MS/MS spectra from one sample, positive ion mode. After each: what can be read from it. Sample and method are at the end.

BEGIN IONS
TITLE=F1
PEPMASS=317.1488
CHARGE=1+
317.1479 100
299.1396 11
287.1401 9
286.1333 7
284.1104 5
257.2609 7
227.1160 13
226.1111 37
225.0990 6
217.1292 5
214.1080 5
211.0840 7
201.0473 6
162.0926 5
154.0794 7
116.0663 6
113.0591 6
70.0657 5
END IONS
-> C17H21N2O4+; most likely C17H20N2O4 as [M+H]+. No structure assigned.
Peak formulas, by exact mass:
70.0657 C4H8N+
113.0591 C6H9O2+
211.0840 C10H13NO4+•
214.1080 C10H16NO4+
225.0990 C11H15NO4+•
226.1111 C14H14N2O+•
287.1401 C16H19N2O3+
299.1396 C17H19N2O3+
317.1479 C17H21N2O4+ precursor

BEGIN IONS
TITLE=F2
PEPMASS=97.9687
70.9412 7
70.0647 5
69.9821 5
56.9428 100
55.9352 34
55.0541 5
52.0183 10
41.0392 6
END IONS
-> Reads as inorganic or metal-containing ion.

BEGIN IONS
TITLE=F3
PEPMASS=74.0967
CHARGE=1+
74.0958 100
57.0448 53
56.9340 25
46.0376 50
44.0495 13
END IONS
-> C4H12N+; most likely C4H11N as [M+H]+. No structure assigned.

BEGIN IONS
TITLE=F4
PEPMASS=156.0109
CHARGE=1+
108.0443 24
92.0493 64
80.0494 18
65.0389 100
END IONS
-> [M+H-H2O]+ of C6H7NO3S; best candidate, uncertain: Aniline-2-sulfonic acid, Nc1ccccc1S(=O)(=O)O.
Peak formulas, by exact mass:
65.0389 C5H5+
80.0494 C5H6N+
92.0493 C6H6N+
108.0443 C6H6NO+
Possible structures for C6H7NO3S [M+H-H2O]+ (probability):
Aniline-2-sulfonic acid, Nc1ccccc1S(=O)(=O)O: 51%
Sulfanilic acid, Nc1ccc(S(=O)(=O)O)cc1: 5%
something else: 44%

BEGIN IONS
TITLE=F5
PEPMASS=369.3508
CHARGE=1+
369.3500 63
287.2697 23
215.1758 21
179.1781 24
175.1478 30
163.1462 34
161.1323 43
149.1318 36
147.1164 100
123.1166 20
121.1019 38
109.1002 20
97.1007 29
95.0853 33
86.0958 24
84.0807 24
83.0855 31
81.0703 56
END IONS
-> Low-mass fragments fit 161.1323 C12H17+, 149.1318 C11H17+, 147.1164 C11H15+, 123.1166 C9H15+, 121.1019 C9H13+, 97.1007 C7H13+, 95.0853 C7H11+, 86.0958 C5H12N+, 84.0807 C5H10N+, 83.0855 C6H11+, 81.0703 C6H9+. Possible markers: 86.0958 (leucine or isoleucine immonium), 84.0807 (lysine or pipecolate immonium).

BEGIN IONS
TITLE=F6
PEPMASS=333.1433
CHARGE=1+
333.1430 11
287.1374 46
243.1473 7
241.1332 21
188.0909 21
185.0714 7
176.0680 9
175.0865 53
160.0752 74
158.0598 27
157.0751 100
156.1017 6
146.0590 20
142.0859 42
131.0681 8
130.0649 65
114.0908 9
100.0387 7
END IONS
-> C17H21N2O5+; most likely C17H20N2O5 as [M+H]+. No structure assigned.
Peak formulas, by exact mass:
100.0387 C4H6NO2+
114.0908 C6H12NO+
130.0649 C9H8N+
142.0859 C7H12NO2+
146.0590 C9H8NO+
156.1017 C8H14NO2+
157.0751 C10H9N2+
158.0598 C10H8NO+
160.0752 C10H10NO+
175.0865 C10H11N2O+
185.0714 C11H9N2O+
188.0909 C8H14NO4+
241.1332 C15H17N2O+
243.1473 C15H19N2O+
287.1374 C16H19N2O3+
333.1430 C17H21N2O5+ precursor
Possible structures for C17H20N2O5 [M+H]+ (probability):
CC(C)CC1(C(=O)O)NC(C(=O)O)CC12C(=O)Nc1ccccc12 (in silico): 12%
something else: 88%

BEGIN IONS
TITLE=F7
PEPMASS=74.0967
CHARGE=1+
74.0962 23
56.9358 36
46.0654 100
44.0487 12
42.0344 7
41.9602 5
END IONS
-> Best ion formula, uncertain: C4H12N+.
Peak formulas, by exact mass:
44.0487 C2H6N+
46.0654 C2H8N+
74.0962 C4H12N+ precursor

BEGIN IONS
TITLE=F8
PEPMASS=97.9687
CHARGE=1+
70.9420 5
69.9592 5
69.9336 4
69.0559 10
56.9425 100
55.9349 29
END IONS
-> Reads as inorganic or metal-containing ion.

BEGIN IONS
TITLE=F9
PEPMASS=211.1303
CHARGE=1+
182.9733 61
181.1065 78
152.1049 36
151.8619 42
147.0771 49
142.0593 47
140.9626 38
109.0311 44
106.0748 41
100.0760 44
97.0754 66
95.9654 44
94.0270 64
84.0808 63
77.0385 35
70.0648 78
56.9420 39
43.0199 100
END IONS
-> No annotation.

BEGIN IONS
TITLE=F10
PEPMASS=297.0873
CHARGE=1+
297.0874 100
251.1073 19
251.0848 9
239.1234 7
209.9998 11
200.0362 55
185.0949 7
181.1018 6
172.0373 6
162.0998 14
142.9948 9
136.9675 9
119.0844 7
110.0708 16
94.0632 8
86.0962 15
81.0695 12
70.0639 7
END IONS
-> Low-mass fragments fit 86.0962 C5H12N+, 81.0695 C6H9+, 70.0639 C4H8N+. Possible markers: 86.0962 (leucine or isoleucine immonium).

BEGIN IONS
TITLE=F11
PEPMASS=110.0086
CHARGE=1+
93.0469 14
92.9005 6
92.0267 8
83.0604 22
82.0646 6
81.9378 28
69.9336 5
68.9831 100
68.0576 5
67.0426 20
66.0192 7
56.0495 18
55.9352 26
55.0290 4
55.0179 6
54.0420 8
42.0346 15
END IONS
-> Reads as inorganic or metal-containing ion.

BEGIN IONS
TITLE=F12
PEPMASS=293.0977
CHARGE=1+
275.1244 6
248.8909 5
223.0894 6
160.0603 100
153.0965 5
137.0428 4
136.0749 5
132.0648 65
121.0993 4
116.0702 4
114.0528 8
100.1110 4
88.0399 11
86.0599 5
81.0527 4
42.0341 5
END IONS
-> Likely EDTA, O=C(O)CN(CCN(CC(=O)O)CC(=O)O)CC(=O)O (C10H16N2O8, [M+H]+). Class: Carboxylic acids and derivatives.
Peak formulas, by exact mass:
42.0341 C2H4N+
86.0599 C4H8NO+
88.0399 C3H6NO2+
100.1110 C6H14N+
116.0702 C5H10NO2+
132.0648 C5H10NO3+
136.0749 C8H10NO+
160.0603 C6H10NO4+ from *CCN(CC(=O)O)CC(=O)O
Possible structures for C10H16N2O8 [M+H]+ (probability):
EDTA, O=C(O)CN(CCN(CC(=O)O)CC(=O)O)CC(=O)O: 89%
something else: 11%

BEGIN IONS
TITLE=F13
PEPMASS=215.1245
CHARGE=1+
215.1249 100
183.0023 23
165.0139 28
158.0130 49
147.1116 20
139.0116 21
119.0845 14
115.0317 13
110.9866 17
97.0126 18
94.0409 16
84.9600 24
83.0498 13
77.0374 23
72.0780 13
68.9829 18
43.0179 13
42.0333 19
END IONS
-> Low-mass fragments fit 147.1116 C6H15N2O2+, 42.0333 C2H4N+.

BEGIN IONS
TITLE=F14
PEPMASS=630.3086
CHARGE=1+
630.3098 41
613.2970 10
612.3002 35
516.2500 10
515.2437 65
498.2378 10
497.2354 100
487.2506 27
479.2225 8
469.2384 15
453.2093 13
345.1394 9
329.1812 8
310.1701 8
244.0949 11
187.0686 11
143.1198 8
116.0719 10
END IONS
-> Best ion formula, uncertain: C38H40N5O4+.
Peak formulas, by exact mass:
187.0686 C5H9N5O3+•
345.1394 C25H17N2+
453.2093 C31H25N4+
487.2506 C32H31N4O+
497.2354 C33H29N4O+
515.2437 C33H31N4O2+
612.3002 C38H38N5O3+
630.3098 C38H40N5O4+ precursor
Possible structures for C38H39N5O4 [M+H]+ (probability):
O=C(Nc1nc2ccccc2[nH]1)c1cccc(CN2C(=O)N(CC3CC3)C(Cc3ccccc3)C(O)C(O)C2Cc2ccccc2)c1: 15%
something else: 85%

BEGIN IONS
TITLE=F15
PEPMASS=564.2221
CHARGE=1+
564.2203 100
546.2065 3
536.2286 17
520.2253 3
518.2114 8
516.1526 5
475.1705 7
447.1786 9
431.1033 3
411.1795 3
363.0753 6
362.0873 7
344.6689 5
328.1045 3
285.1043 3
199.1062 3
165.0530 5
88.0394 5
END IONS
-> Mass differences fit CO to 536.2286. Low-mass fragments fit 88.0394 C3H6NO2+.

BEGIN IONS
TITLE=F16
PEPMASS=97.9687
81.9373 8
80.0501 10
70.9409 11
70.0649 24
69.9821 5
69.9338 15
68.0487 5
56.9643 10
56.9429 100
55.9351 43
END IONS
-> Reads as inorganic or metal-containing ion.

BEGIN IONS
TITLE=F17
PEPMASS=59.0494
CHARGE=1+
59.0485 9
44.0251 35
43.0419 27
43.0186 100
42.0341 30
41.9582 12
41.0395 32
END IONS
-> Best ion formula, uncertain: C3H7O+.
Peak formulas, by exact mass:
41.0395 C3H5+
43.0186 C2H3O+
59.0485 C3H7O+ precursor
Possible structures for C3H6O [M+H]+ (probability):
Propanal, CCC=O: 17%
something else: 83%

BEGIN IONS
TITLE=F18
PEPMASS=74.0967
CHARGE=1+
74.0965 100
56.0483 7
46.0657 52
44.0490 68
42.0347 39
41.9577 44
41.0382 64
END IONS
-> Best ion formula, uncertain: C4H12N+. The call may need more than this one scan.

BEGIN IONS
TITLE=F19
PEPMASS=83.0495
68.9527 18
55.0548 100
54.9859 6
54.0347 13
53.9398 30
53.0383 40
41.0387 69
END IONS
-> C5H7O+; most likely C5H6O as [M+H]+. No structure assigned.
Peak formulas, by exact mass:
41.0387 C3H5+
53.0383 C4H5+
55.0548 C4H7+

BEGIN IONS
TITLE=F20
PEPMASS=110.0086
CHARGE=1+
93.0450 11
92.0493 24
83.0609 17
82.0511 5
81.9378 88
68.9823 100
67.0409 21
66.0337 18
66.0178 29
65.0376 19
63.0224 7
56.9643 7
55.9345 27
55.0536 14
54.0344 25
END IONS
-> Reads as inorganic or metal-containing ion.

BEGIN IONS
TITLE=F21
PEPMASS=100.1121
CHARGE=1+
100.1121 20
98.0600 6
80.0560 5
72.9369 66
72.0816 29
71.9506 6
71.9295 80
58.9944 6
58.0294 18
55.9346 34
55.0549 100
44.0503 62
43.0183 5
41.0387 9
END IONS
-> C6H14N+; most likely C6H13N as [M+H]+. No structure assigned.

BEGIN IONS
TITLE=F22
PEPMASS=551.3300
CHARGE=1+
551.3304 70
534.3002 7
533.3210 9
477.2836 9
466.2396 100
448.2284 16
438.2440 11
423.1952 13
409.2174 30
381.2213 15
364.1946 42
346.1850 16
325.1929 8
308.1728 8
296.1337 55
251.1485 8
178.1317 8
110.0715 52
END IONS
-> Candidate ion formulas, none certain: C25H51N4O5S2+, score 0.09; C27H48N2NaO8+, score 0.09.

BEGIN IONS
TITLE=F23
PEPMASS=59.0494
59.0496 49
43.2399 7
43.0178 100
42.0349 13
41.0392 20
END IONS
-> Best ion formula, uncertain: C3H7O+.
Peak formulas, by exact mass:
41.0392 C3H5+
43.0178 C2H3O+
59.0496 C3H7O+ precursor
Possible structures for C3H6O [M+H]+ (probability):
Propanal, CCC=O: 17%
something else: 83%

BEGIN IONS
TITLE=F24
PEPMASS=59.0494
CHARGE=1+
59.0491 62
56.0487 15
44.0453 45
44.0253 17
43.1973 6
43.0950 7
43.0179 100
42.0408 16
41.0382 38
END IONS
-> Ion formula C3H7O+; adduct and structure open.
Peak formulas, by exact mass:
41.0382 C3H5+
43.0179 C2H3O+
59.0491 C3H7O+ precursor
Possible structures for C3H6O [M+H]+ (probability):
Propanal, CCC=O: 17%
acetone, CC(C)=O: 11%
Allyl alcohol, C=CCO: 8%
Propylene oxide, CC1CO1: 8%
Methyl vinyl ether, C=COC: 4%
something else: 52%

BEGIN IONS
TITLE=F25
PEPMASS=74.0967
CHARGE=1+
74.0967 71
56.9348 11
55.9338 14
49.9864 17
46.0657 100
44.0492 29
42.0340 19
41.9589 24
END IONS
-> Best ion formula, uncertain: C4H12N+. The call may need more than this one scan.
Peak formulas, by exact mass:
44.0492 C2H6N+
46.0657 C2H8N+
74.0967 C4H12N+ precursor

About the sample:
Source: Homo sapiens
Acquired on: 6545 Q-TOF LC/MS
Study: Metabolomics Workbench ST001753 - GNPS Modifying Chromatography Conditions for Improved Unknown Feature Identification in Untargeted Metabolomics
